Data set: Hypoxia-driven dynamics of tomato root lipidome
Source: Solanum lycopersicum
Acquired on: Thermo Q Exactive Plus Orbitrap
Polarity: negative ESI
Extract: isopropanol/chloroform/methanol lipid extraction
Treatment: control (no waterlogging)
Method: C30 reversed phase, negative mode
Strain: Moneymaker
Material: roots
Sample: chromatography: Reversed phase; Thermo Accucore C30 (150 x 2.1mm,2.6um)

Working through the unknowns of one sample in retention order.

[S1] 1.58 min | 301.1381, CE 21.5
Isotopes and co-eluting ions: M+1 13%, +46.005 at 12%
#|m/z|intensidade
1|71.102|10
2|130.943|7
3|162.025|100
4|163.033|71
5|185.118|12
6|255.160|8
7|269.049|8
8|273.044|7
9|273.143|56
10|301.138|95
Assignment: Tentative composition C17H21N2OS-. Confidence 0.61.
Fragment ions: 301.138 = precursor | 273.143 = C16H21N2S- | 163.033 = C8H7N2S- | 162.025 = C8H6N2S-•

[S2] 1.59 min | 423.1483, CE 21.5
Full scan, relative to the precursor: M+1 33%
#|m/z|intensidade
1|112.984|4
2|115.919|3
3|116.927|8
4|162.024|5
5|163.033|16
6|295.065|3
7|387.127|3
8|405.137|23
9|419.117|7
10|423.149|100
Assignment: Mass differences fit H2O to 405.137, 2 H2O to 387.127. No formula scored well. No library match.

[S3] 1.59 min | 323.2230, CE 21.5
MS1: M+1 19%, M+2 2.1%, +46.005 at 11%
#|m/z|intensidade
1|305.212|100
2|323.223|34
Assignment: Composition C19H31O4-; not identified further. This scan alone may not settle the call. Confidence 0.97.
Fragment ions: 323.223 = precursor | 305.212 = C19H29O3-

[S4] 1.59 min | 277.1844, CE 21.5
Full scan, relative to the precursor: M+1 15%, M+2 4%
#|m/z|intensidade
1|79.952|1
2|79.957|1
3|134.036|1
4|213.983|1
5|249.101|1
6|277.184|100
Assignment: Tentative composition C14H29O3S-. This scan alone may not settle the call.

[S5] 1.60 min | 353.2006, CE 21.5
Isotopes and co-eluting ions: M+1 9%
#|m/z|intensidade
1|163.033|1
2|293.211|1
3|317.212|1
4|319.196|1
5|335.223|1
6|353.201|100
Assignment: Tentative composition C16H33O6S-. Another ion of the same compound would help confirm this.

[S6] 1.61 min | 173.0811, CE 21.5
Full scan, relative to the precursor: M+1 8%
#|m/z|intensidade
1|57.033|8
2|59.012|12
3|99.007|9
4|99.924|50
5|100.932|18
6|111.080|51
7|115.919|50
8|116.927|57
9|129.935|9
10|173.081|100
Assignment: Likely inorganic or metal-containing ion. Confidence 0.80.

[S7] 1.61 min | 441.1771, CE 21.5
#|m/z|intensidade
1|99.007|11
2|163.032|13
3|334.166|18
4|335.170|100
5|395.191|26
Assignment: Tentative composition C21H29O10-. This scan alone may not settle the call. The spectrum may be mixed.

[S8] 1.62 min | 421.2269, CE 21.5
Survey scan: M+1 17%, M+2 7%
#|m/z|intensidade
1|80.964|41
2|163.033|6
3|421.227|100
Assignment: Composition C20H37O7S-; not identified further. This scan alone may not settle the call.

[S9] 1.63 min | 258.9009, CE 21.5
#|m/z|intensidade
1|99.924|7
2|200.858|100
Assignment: Likely inorganic or metal-containing ion. This scan alone may not settle the call. Confidence 0.78.

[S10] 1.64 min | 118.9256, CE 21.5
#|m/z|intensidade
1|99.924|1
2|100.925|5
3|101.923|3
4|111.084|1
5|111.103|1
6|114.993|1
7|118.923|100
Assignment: Likely inorganic or metal-containing ion. Confidence 0.80. The spectrum may be mixed.

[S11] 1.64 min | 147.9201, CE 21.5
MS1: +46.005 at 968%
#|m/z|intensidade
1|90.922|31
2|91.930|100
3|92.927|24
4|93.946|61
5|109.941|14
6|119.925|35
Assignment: Likely inorganic or metal-containing ion. Confidence 0.80.

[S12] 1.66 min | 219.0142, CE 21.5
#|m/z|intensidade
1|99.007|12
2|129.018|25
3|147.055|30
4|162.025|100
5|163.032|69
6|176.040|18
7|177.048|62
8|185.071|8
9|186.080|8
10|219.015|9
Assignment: Tentative composition C7H7O8-. This scan alone may not settle the call. The spectrum may be mixed.

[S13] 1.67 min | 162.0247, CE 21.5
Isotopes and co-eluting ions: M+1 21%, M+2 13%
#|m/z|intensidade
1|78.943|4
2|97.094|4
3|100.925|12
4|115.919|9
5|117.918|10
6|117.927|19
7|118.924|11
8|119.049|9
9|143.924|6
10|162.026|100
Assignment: Likely inorganic or metal-containing ion. Confidence 0.80.

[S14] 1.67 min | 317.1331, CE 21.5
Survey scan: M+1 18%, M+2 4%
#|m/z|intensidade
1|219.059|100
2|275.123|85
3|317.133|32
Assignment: Ion C17H21N2O2S-, likely [M-H]- of C17H22N2O2S; structure open. Confidence 0.83.
Fragment ions: 317.133 = precursor | 275.123 = C15H19N2OS- | 219.059 = C11H11N2OS-

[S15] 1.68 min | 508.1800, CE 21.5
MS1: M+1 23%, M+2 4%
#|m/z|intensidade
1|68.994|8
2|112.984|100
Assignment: Tentative composition C22H31NNaO11-. Another ion of the same compound would help confirm this.
